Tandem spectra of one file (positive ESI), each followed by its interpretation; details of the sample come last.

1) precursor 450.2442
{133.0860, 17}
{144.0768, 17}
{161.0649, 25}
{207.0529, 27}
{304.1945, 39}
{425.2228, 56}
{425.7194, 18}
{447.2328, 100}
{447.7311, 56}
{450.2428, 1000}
By mass alone: 144.0768 C5H10N3O2+, 133.0860 C6H13O3+. Formula: undetermined. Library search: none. Observed at 4.3 min.

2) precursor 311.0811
{92.0499, 177} C6H6N+ (piece *c1ccc(N)cc1)
{108.0448, 366} C6H6NO+
{154.0612, 91} C6H8N3O2+ (piece *Nc1cc(OC)nc(OC)n1)
{156.0114, 385} C6H6NO2S+ (piece *S(=O)(=O)c1ccc(N)cc1)
{156.0768, 1000} C6H10N3O2+ (piece *Nc1cc(OC)nc(OC)n1)
{157.0794, 76}
{173.0584, 71}
{218.0234, 93} C6H8N3O4S+ (piece *S(=O)(=O)Nc1cc(OC)nc(OC)n1)
{245.1033, 115} C12H13N4O2+
{311.0808, 180} precursor
Likely Sulfadimethoxine, COc1cc(NS(=O)(=O)c2ccc(N)cc2)nc(OC)n1 (C12H14N4O4S, [M+H]+). Observed at 4.4 min.
Structure candidates for C12H14N4O4S [M+H]+, most likely first: Sulfadimethoxine, COc1cc(NS(=O)(=O)c2ccc(N)cc2)nc(OC)n1 79% | sulphamoprine, COc1cc(OC)nc(NS(=O)(=O)c2ccc(N)cc2)n1 9% | Sulfadoxine, COc1ncnc(NS(=O)(=O)c2ccc(N)cc2)c1OC 5% | something else 7%

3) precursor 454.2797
{262.2149, 60}
{272.2052, 78}
{288.1997, 55}
{290.2131, 609} C18H28NO2+
{291.2126, 102}
{292.2175, 47}
{436.2705, 147} C24H38NO6+
{437.2719, 46}
{452.2620, 54}
{454.2803, 1000} precursor
C24H40NO7+; most likely C24H39NO7 as [M+H]+. No structure assigned. Observed at 4.5 min.

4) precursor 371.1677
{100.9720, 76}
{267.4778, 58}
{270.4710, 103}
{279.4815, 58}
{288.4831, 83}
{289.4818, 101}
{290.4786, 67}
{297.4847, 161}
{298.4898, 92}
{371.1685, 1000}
Tentative composition C16H28NaO8+. This scan alone may not settle the call. Observed at 4.6 min.

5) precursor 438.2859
{89.0605, 57}
{274.2165, 908} C18H28NO+
{275.2202, 144}
{292.2291, 206}
{293.2282, 57}
{436.2607, 54}
{438.2853, 1000} precursor
Tentative composition C24H40NO6+. Observed at 4.7 min.

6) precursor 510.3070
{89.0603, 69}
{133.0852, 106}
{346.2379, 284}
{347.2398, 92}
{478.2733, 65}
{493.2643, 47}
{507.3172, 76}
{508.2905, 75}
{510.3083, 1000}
Tentative composition C27H44NO8+. This scan alone may not settle the call. Observed at 4.7 min.

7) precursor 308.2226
{122.0614, 54}
{123.0662, 52}
{136.0757, 59} C8H10NO+
{178.1224, 38} C11H16NO+
{179.1311, 123} C11H17NO+•
{192.1398, 41}
{262.2185, 145}
{290.2131, 787} C18H28NO2+
{291.2144, 156}
{308.2220, 1000} precursor
C18H30NO3+; most likely C18H29NO3 as [M+H]+. No structure assigned. This scan alone may not settle the call. Observed at 4.8 min.
Structure candidates for C18H29NO3 [M+H]+, most likely first: 1-hydroxy-12-(5-hydroxy-6-methylpyridin-2-yl)dodecan-6-one, Cc1nc(CCCCCCC(=O)CCCCCO)ccc1O 5% | 12-(4-hydroxyanilino)dodecanoic acid, O=C(O)CCCCCCCCCCCNc1ccc(O)cc1 3% | O=C(O)CC1(CN2CC3(CCCCC3)CC2=O)CCCCC1 3% | something else 89%

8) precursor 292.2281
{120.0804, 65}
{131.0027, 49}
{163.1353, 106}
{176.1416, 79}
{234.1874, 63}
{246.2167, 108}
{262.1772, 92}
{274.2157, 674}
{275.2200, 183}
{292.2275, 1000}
Composition C18H30NO2+; not identified further. This scan alone may not settle the call. Observed at 4.8 min.

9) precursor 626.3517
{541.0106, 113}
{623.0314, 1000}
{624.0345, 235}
Tentative composition C32H52NO11+. This scan alone may not settle the call. Much of the strong signal is not assigned to this ion. Observed at 4.9 min.

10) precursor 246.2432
{70.0653, 30} C4H8N+
{80.0578, 19}
{88.0748, 107}
{102.0915, 70} C5H12NO+
{106.0864, 118} C4H12NO2+
{184.2085, 21}
{202.2191, 39}
{228.2325, 195} C14H30NO+
{229.2333, 24}
{246.2433, 1000} precursor
Composition C14H32NO2+; not identified further. This scan alone may not settle the call. Observed at 5.1 min.
Structure candidates, most likely first: 2-[decyl(2-hydroxyethyl)amino]ethanol, CCCCCCCCCCN(CCO)CCO as [M+H]+ 9% | Myristic acid, CCCCCCCCCCCCCC(=O)O as [M+NH4]+ 6% | something else 85%

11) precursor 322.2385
{123.0684, 33}
{136.0760, 51} C8H10NO+
{179.1303, 87} C11H17NO+•
{192.1374, 26}
{262.2180, 78} C17H28NO+
{290.2116, 530} C18H28NO2+
{291.2143, 93}
{322.2380, 1000} precursor
[M+H]+ of C19H31NO3; a weak lead is methyl 12-(5-hydroxy-6-methyl-2-pyridinyl)dodecanoate, COC(=O)CCCCCCCCCCCc1ccc(O)c(C)n1 or something close to it. Observed at 5.3 min.
Structure candidates for C19H31NO3 [M+H]+, most likely first: methyl 12-(5-hydroxy-6-methyl-2-pyridinyl)dodecanoate, COC(=O)CCCCCCCCCCCc1ccc(O)c(C)n1 27% | something else 73%

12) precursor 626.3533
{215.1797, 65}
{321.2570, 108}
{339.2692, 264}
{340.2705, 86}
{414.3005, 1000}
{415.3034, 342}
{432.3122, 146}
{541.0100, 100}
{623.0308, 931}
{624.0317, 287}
C32H52NO11+; most likely C32H51NO11 as [M+H]+. No structure assigned. Observed at 5.4 min.

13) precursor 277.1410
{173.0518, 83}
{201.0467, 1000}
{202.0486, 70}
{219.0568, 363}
Composition C14H22NaO4+; not identified further. Another ion of the same compound would help confirm this. Much of the strong signal is not assigned to this ion. Observed at 5.6 min.

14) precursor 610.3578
{76.0406, 59}
{135.1180, 97} C10H15+
{158.0816, 65} C7H12NO3+
{254.1817, 60}
{323.2735, 273} C24H35+
{324.2823, 78}
{341.2868, 311}
{342.2838, 101}
{416.3155, 1000} C26H42NO3+
{417.3170, 351}
[M+H]+ of C32H51NO10; a weak lead is CC(CCC(=O)NCC(=O)O)C1CCC2C3CCC4CC(OC5OC(C(=O)O)C(O)C(O)C5O)CCC4(C)C3CCC12C or something close to it. Observed at 5.7 min.
Structure candidates for C32H51NO10 [M+H]+, most likely first: CC(CCC(=O)NCC(=O)O)C1CCC2C3CCC4CC(OC5OC(C(=O)O)C(O)C(O)C5O)CCC4(C)C3CCC12C 59% | something else 41%

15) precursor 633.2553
{205.0965, 69}
{255.1131, 70} C15H15N2O2+
{286.1310, 75}
{299.1389, 1000} C17H19N2O3+
{300.1426, 207}
{301.1195, 138} C16H17N2O4+
{327.1349, 99} C18H19N2O4+
{427.1506, 150} C22H23N2O7+
{429.1674, 131} C22H25N2O7+
{633.2545, 451} precursor
Tentative composition C33H37N4O9+. Observed at 5.8 min.

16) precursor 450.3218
{158.0819, 264} C7H12NO3+ (piece *C(C)CCC(=O)NCC(=O)O)
{159.1173, 260} C12H15+
{175.1483, 259} C13H19+
{201.1651, 389} C15H21+
{215.1797, 292} C16H23+
{321.2576, 379} C24H33+
{339.2678, 716} C24H35O+
{340.2706, 298}
{414.3004, 1000} C26H40NO3+
{415.3019, 279}
Likely Glycoursodeoxycholic acid, CC(CCC(=O)NCC(=O)O)C1CCC2C3C(O)CC4CC(O)CCC4(C)C3CCC12C (C26H43NO5, [M+H]+). Class: Steroids and steroid derivatives. Observed at 5.8 min.
Structure candidates for C26H43NO5 [M+H]+, most likely first: Glycoursodeoxycholic acid, CC(CCC(=O)NCC(=O)O)C1CCC2C3C(O)CC4CC(O)CCC4(C)C3CCC12C 83% | glycodeoxycholic acid, CC(CCC(=O)NCC(=O)O)C1CCC2C3CCC4CC(O)CCC4(C)C3CC(O)C12C 3% | something else 14%

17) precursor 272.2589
{82.9466, 40}
{86.0633, 73}
{100.0774, 170}
{102.0924, 41} C5H12NO+
{106.0853, 74}
{119.0880, 47}
{254.2480, 1000} C16H32NO+
{255.2510, 182}
{256.2660, 65}
{272.2585, 162} precursor
C16H34NO2+; most likely C16H33NO2 as [M+H]+. No structure assigned. This scan alone may not settle the call. Observed at 5.9 min.
Structure candidates for C16H33NO2 [M+H]+, most likely first: 2-(Dodecyldimethylammonio)acetate, CCCCCCCCCCCC[N+](C)(C)CC(=O)[O-] 40% | 4-dodecyl-4-oxidomorpholin-4-ium, CCCCCCCCCCCC[N+]1([O-])CCOCC1 5% | something else 55%

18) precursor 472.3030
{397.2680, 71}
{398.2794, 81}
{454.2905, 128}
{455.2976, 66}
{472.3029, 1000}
Composition C26H43NNaO5+; not identified further. This scan alone may not settle the call. Observed at 5.9 min.

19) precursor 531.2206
{129.0543, 37} C6H9O3+
{309.1823, 289} C19H26NaO2+
{310.1878, 91}
{355.1884, 764} C20H28NaO4+
{356.1893, 161}
{357.2043, 55} C20H30NaO4+
{373.2021, 38} C22H29O5+
{485.2112, 118}
{486.2211, 80}
{531.2190, 1000} precursor
C26H36NaO10+; most likely C26H36O10 as [M+Na]+. No structure assigned. Observed at 6.0 min.

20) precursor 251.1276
{98.9876, 54}
{135.0437, 181} C8H7O2+
{139.0395, 197} C7H7O3+
{153.0550, 364} C8H9O3+
{154.0555, 65}
{209.1180, 1000} C12H17O3+
{210.1210, 91}
C14H19O4+; most likely C14H18O4 as [M+H]+. No structure assigned. Observed at 6.0 min.

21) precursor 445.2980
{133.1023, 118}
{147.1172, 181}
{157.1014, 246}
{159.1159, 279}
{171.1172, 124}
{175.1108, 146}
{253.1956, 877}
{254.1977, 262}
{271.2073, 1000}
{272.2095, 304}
By mass alone: 171.1172 C13H15+, 157.1014 C12H13+, 147.1172 C11H15+. Formula: undetermined. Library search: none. Observed at 7.2 min.

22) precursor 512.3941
{102.0916, 63} C5H12NO+
{123.1175, 288} C9H15+
{255.2334, 414} C16H31O2+
{256.2365, 92}
{312.2903, 1000} C19H38NO2+
{313.2925, 174}
{338.3085, 90}
{512.3935, 323} precursor
C29H54NO6+; most likely C29H53NO6 as [M+H]+. No structure assigned. Observed at 7.3 min.
Structure candidates for C29H53NO6 [M+H]+, most likely first: CCCCCCCCCCCCCC(=O)OCCN1C(C)(C)CC(OC(=O)CCC(=O)O)CC1(C)C (in silico) 17% | something else 83%

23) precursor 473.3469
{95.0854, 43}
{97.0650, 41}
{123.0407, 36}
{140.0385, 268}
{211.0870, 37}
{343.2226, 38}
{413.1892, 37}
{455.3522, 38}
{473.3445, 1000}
By mass alone: 97.0650 C6H9O+, 95.0854 C7H11+. Formula: undetermined. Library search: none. Observed at 7.8 min.

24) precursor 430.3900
{85.1028, 53}
{311.2956, 1000} C20H39O2+
{312.2986, 259}
{430.3885, 105} precursor
[M]+ of C25H52NO4; a weak lead is bis(2-hydroxyethyl)-methyl-(2-octadecanoyloxyethyl)azanium, CCCCCCCCCCCCCCCCCC(=O)OCC[N+](C)(CCO)CCO or something close to it. Observed at 8.0 min.
Structure candidates, most likely first: bis(2-hydroxyethyl)-methyl-(2-octadecanoyloxyethyl)azanium, CCCCCCCCCCCCCCCCCC(=O)OCC[N+](C)(CCO)CCO as [M]+ 62% | 2-(2-prop-2-enoxyethoxy)ethyl octadecanoate, C=CCOCCOCCOC(=O)CCCCCCCCCCCCCCCCC as [M+NH4]+ 4% | 2-[2-[2-(methylamino)ethoxy]ethoxy]ethyl octadecanoate, CCCCCCCCCCCCCCCCCC(=O)OCCOCCOCCNC as [M+H]+ 3% | something else 31%

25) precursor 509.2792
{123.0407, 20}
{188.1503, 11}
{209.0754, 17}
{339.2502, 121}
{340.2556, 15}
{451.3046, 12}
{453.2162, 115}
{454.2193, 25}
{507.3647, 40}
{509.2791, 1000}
Tentative composition C29H43NaO4P+. Another ion of the same compound would help confirm this. Observed at 8.2 min.

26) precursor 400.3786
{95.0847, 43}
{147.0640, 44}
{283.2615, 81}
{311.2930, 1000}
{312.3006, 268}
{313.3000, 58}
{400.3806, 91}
Composition C24H50NO3+; not identified further. This scan alone may not settle the call. Observed at 8.3 min.

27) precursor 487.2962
{263.0459, 387}
{264.0557, 60}
{319.1107, 745} C17H20O4P+
{320.1140, 126}
{375.1722, 1000} C21H28O4P+
{376.1758, 280}
{431.2339, 98} C25H36O4P+
{451.3031, 51}
{485.1141, 223}
[M+H]+ of C29H43O4P; best candidate, uncertain: CC(C)(C)c1cc2c(c(C(C)(C)C)c1)OP(=O)(O)Oc1c(cc(C(C)(C)C)cc1C(C)(C)C)C2. Class: Organic phosphoric acids and derivatives. Observed at 8.3 min.
Structure candidates for C29H43O4P [M+H]+, most likely first: CC(C)(C)c1cc2c(c(C(C)(C)C)c1)OP(=O)(O)Oc1c(cc(C(C)(C)C)cc1C(C)(C)C)C2 58% | something else 42%

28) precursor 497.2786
{123.0438, 184} C7H7O2+
{158.0170, 149}
{441.2188, 302} C28H29N2O3+
{494.5603, 169}
{497.2806, 1000} precursor
Tentative composition C32H37N2O3+. This scan alone may not settle the call. Observed at 8.5 min.

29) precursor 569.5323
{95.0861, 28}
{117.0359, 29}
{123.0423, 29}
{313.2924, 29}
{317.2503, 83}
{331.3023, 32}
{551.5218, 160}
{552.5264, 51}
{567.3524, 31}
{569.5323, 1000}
Neutral losses: H2O to 551.5218. By mass alone: 95.0861 C7H11+. Formula: undetermined. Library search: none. Observed at 8.9 min.

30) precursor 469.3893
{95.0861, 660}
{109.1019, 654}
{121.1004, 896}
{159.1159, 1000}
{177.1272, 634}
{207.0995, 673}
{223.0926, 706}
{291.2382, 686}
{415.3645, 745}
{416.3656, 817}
Tentative composition C28H53O5+. This scan alone may not settle the call. Observed at 9.0 min.

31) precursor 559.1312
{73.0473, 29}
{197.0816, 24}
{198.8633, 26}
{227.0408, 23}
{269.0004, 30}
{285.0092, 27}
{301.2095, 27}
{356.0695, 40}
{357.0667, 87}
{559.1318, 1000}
Likely siloxane background ion. This scan alone may not settle the call. Observed at 9.0 min.

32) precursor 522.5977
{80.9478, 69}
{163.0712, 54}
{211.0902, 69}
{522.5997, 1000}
Composition C36H76N+; not identified further. Observed at 9.1 min.

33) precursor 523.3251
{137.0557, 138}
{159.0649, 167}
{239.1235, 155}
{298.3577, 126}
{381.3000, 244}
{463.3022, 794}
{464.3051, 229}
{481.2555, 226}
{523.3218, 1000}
Tentative composition C27H48NaO8+. Observed at 9.2 min.

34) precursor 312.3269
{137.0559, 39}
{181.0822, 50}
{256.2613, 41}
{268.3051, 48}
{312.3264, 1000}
Composition C20H42NO+; not identified further. This scan alone may not settle the call. Observed at 9.5 min.

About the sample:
Organism or sample type: Homo sapiens
MS platform: maXis
Preparation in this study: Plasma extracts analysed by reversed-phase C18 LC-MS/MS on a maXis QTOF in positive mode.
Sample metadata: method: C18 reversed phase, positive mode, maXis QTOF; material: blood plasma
Dataset: ONR - Human-Plasma - QTOF
Tags: human, plasma
